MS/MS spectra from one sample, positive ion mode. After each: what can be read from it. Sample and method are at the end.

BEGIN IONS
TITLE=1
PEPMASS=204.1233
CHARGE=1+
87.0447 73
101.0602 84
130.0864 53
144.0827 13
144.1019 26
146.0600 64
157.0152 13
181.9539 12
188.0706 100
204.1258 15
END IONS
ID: Tentative composition C9H18NO4+. Estimated probability 0.57. Retention 0.6 min.

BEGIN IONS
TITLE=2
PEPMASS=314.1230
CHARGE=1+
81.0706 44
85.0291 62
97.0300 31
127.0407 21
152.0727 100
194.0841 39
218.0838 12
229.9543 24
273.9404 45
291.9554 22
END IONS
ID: The ion is C14H20NO7+. This scan alone may not settle the call. Much of the strong signal is not assigned to this ion. Retention 0.6 min.

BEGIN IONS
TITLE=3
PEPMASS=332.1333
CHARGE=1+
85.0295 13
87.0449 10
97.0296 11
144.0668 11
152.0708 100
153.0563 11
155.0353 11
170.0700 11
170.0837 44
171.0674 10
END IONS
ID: Tentative composition C14H22NO8+. This scan alone may not settle the call. Estimated probability 0.81. Retention 0.7 min.

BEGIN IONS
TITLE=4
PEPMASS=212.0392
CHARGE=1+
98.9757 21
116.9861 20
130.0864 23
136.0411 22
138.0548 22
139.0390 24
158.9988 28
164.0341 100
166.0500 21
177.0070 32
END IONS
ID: Unknown. Retention 0.8 min.

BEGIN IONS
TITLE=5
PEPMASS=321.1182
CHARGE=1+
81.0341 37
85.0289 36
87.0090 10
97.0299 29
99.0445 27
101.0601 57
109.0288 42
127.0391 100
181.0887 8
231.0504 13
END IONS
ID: Ion C13H21O9+, likely [M+H]+ of C13H20O9; structure open. Estimated probability 0.81. Retention 0.8 min.

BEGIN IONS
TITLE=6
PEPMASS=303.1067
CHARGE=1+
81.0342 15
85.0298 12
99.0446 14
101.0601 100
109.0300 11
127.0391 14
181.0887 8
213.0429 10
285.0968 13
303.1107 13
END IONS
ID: Tentative composition C13H19O8+. Another ion of the same compound would help confirm this. Estimated probability 0.85. Retention 0.8 min.

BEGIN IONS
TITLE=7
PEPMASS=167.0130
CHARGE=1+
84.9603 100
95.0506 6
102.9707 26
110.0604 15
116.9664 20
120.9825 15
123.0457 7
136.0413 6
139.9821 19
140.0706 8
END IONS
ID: Likely inorganic or metal-containing ion. Estimated probability 0.80. Retention 0.8 min.

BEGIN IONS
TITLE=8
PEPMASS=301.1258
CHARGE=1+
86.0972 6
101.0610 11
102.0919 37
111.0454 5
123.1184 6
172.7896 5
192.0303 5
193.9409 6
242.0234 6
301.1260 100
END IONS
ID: Small ions: 102.0919 C5H12NO+, 86.0972 C5H12N+. Commonly read as 86.0972 (leucine or isoleucine immonium), though other structures fit. Retention 1.0 min.

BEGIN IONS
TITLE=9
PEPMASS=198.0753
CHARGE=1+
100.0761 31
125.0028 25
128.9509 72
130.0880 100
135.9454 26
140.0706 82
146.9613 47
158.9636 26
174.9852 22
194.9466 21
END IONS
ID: Tentative composition C9H12NO4+. This scan alone may not settle the call. Much of the strong signal is not assigned to this ion. Retention 1.1 min.

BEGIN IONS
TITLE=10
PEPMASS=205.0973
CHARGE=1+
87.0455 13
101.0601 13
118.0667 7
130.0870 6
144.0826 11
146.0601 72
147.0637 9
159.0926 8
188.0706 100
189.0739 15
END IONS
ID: Likely Tryptophan, NC(Cc1c[nH]c2ccccc12)C(=O)O (C11H12N2O2, [M+H]+). Likely class: Indoles and derivatives. This scan alone may not settle the call. Estimated probability 0.82. Retention 1.1 min.
Structure candidates for C11H12N2O2 [M+H]+, most likely first: 0.82 Tryptophan, NC(Cc1c[nH]c2ccccc12)C(=O)O; 0.18 not listed

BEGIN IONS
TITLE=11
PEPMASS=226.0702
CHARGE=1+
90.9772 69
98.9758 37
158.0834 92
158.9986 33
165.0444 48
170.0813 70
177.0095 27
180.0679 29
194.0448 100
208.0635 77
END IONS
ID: Tentative composition C10H12NO5+. Much of the strong signal is not assigned to this ion. Retention 1.2 min.

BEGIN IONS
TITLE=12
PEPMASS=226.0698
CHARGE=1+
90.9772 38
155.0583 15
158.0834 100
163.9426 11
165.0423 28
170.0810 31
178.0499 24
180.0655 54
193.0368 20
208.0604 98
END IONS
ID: Tentative composition C10H12NO5+. Estimated probability 0.89. Retention 1.6 min.

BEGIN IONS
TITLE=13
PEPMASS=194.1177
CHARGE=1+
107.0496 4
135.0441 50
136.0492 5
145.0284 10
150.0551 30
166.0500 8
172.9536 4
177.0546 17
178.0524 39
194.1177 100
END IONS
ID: Fragments: 150.0551 C8H8NO2+, 135.0441 C8H7O2+, 107.0496 C7H7O+. Tentative composition C11H16NO2+. Estimated probability 0.52. Retention 1.6 min.

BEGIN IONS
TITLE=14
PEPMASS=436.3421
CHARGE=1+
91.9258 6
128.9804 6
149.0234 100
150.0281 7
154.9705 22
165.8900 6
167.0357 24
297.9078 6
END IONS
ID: The ion is C26H46NO4+. This scan alone may not settle the call. Estimated probability 0.91. Retention 1.7 min.
Structure candidates for C26H42O4 [M+NH4]+, most likely first: 0.16 Dinonyl phthalate, CCCCCCCCCOC(=O)c1ccccc1C(=O)OCCCCCCCCC; 0.07 2-octadecoxycarbonylbenzoic acid, CCCCCCCCCCCCCCCCCCOC(=O)c1ccccc1C(=O)O; 0.06 Octyl decyl phthalate, CCCCCCCCCCOC(=O)c1ccccc1C(=O)OCCCCCCCC; 0.04 2-(16-methylheptadecan-7-yloxycarbonyl)benzoic acid, CCCCCCC(CCCCCCCCC(C)C)OC(=O)c1ccccc1C(=O)O; 0.03 2-(11-methylheptadecoxycarbonyl)benzoic acid, CCCCCCC(C)CCCCCCCCCCOC(=O)c1ccccc1C(=O)O; 0.64 not listed

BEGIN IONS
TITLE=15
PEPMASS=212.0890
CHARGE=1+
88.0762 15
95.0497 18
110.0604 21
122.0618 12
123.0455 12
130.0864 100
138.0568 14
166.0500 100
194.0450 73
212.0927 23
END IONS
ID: Fragment formulas: 130.0864 C6H12NO2+, 110.0604 C6H8NO+, 95.0497 C6H7O+. Tentative composition C8H15NNaO4+. Much of the strong signal is not assigned to this ion. Retention 1.8 min.

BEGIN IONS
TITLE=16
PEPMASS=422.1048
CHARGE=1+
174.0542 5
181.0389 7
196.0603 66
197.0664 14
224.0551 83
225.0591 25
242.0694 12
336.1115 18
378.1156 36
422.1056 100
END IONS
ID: The ion is C17H21NNaO10+. This scan alone may not settle the call. Retention 1.9 min.

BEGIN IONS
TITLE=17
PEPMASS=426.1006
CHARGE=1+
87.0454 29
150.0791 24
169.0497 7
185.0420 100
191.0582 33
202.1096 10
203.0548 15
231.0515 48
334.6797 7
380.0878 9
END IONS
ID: Ion C16H21NNaO11+, likely [M+Na]+ of C16H21NO11; structure open. This scan alone may not settle the call. Estimated probability 0.89. Retention 2.0 min.
Structure candidates for C16H21NO11 [M+Na]+, most likely first: 0.42 COc1ccc2c(c1OC)OC(OC1OC(CO)C(O)C(O)C1O)C(=O)N2O; 0.04 COc1ccc2c(c1)OC(O)(C1(O)C(O)OC(CO)C(O)C1O)C(=O)N2OC; 0.03 COc1cc2c(cc1OC)N(O)C(=O)C(OC1OC(CO)C(O)C(O)C1O)O2 (in silico); 0.03 COc1c(CO)ccc2c1OC(OC1OC(CO)C(O)C(O)C1O)C(=O)N2O; 0.48 not listed

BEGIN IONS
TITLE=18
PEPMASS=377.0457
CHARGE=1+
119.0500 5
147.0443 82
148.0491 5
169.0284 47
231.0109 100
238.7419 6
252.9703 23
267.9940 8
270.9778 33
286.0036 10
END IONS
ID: [M+Na]+ of C15H14O10; best candidate, uncertain: O=C(O)CC(O)(C(=O)O)C(OC(=O)C=Cc1ccc(O)cc1)C(=O)O. Estimated probability 0.58. Retention 2.1 min.
Structure candidates for C15H14O10 [M+Na]+, most likely first: 0.58 O=C(O)CC(O)(C(=O)O)C(OC(=O)C=Cc1ccc(O)cc1)C(=O)O; 0.42 not listed

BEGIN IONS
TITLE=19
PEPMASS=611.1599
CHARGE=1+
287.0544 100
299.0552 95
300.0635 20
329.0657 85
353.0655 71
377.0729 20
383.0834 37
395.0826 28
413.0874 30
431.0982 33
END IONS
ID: Fragment formulas: 329.0657 C17H13O7+, 299.0552 C16H11O6+. The ion is C27H31O16+. Estimated probability 1.00. Retention 2.1 min.

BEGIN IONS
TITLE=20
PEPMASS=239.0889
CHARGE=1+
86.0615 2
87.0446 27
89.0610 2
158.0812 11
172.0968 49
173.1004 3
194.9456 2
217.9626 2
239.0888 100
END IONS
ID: The ion is C10H16NaO5+. Another ion of the same compound would help confirm this. Retention 2.2 min.

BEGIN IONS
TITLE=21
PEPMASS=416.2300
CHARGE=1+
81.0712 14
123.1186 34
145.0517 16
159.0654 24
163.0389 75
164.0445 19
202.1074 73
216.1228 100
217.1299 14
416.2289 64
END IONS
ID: Ion C20H34NO8+, likely [M+H]+ of C20H33NO8; structure open. This scan alone may not settle the call. Estimated probability 0.73. Retention 2.2 min.

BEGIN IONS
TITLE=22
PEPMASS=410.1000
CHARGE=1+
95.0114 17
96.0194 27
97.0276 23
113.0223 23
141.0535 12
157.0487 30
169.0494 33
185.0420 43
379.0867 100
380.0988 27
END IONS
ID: Likely metal adduct ion. Estimated probability 0.51. Retention 2.2 min.

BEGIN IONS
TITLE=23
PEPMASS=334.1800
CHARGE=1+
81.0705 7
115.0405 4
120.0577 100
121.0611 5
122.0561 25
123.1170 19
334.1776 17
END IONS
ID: Peaks explained: 123.1170 C9H15+, 120.0577 C5H11ClN+, 81.0705 C6H9+. Ion C16H29ClNO4+, likely [M+H]+ of C16H28ClNO4; structure open. Estimated probability 0.75. Retention 2.3 min.
Structure candidates for C16H28ClNO4 [M+H]+, most likely first: 0.14 CC1(C)CC(OC(=O)CCCC(=O)O)CC(C)(C)N1CCCl (in silico); 0.86 not listed

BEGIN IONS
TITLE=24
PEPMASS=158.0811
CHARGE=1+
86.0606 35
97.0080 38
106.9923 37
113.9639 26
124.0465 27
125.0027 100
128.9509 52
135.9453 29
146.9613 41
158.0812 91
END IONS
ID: The ion is C7H12NO3+. Another ion of the same compound would help confirm this. Much of the strong signal is not assigned to this ion. Retention 2.3 min.

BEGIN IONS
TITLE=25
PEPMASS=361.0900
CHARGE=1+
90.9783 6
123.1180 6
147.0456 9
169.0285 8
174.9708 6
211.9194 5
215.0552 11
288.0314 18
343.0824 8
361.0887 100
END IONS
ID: The ion is C16H18NaO8+. Retention 2.3 min.

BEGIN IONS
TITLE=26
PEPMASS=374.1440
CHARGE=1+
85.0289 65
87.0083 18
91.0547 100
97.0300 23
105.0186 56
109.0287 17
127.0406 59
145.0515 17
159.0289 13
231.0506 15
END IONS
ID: [M+NH4]+ of C16H20O9; a weak lead is O=C(O)CC(=O)OCC1OC(OCc2ccccc2)C(O)C(O)C1O or something close to it. Estimated probability 0.56. Retention 2.4 min.
Structure candidates for C16H20O9 [M+NH4]+, most likely first: 0.56 O=C(O)CC(=O)OCC1OC(OCc2ccccc2)C(O)C(O)C1O; 0.44 not listed

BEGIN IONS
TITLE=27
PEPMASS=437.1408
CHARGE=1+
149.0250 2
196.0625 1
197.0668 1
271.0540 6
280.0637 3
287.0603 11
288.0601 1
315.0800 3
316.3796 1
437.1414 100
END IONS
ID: Tentative composition C19H26NaO10+. Another ion of the same compound would help confirm this. Retention 2.4 min.

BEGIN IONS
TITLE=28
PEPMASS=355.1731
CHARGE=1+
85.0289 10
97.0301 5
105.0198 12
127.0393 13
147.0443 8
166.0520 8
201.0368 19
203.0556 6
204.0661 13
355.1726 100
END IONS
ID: Ion C16H28NaO7+, likely [M+Na]+ of C16H28O7; structure open. This scan alone may not settle the call. Estimated probability 0.80. Retention 2.5 min.

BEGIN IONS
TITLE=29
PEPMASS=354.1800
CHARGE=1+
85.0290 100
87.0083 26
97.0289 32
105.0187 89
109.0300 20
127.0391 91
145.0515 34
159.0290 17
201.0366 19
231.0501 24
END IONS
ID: Small ions: 145.0515 C7H5N4+, 127.0391 C6H7O3+, 105.0187 C3H5O4+, 97.0289 C5H5O2+, 87.0083 C3H3O3+, 85.0290 C4H5O2+. Retention 2.5 min.

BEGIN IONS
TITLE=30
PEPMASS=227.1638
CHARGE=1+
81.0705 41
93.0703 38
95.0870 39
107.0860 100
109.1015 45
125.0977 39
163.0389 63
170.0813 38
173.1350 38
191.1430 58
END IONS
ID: The ion is C13H23O3+. This scan alone may not settle the call. Retention 2.5 min.

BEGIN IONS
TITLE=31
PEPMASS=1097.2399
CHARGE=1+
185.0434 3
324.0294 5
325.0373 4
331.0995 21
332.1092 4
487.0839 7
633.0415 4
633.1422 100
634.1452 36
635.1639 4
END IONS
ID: Tentative composition C50H49O28+. Another ion of the same compound would help confirm this. Estimated probability 0.75. Retention 2.5 min.

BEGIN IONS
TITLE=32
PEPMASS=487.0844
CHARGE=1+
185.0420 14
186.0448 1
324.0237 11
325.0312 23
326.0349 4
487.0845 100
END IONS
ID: The ion is C21H20NaO12+. Retention 2.6 min.

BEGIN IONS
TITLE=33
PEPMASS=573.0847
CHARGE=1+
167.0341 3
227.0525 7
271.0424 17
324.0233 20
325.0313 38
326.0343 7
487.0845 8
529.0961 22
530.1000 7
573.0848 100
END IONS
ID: Assigned ions: 529.0961 C23H22NaO13+, 487.0845 C21H20NaO12+, 271.0424 C9H12NaO8+, 227.0525 C8H12NaO6+, 167.0341 C8H7O4+. [M+Na]+ of C24H22O15; a weak lead is Quercetin 3-O-malonylglucoside, O=C(O)CC(=O)OCC1OC(Oc2c(-c3ccc(O)c(O)c3)oc3cc(O)cc(O)c3c2=O)C(O)C(O)C1O or something close to it. Retention 2.7 min.

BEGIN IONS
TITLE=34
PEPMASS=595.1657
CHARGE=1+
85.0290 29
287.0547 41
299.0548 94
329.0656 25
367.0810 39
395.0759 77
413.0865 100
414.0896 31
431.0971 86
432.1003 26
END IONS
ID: Peaks explained: 431.0971 C21H19O10+, 413.0865 C21H17O9+, 367.0810 C20H15O7+. The ion is C27H31O15+. Retention 2.8 min.

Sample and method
Species: Zea mays
Acquired on: Q-Exactive
Study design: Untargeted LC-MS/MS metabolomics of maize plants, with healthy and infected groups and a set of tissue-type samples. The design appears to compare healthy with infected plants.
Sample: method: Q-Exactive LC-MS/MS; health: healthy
Project: 3D-Maize I
